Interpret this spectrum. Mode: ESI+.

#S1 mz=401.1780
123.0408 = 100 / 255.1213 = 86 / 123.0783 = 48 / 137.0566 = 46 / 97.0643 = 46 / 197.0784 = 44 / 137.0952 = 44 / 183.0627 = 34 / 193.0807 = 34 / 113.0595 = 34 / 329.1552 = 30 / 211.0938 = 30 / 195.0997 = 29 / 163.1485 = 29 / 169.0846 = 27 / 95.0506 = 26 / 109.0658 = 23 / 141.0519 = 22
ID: Fragments with one fitting formula: 137.0952 C9H13O+, 113.0595 C6H9O2+, 97.0643 C6H9O+. Formula: undetermined. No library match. It comes off at 8.7 min.

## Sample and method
Source given for the study: Homo sapiens
Mass spectrometer: maXis
Preparation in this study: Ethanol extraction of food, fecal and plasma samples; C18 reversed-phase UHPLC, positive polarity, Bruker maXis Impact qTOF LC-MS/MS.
Extract: ethanol
Method: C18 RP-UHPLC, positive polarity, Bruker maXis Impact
Study: CIAO C18-LC-MS/MS Positive Polarity
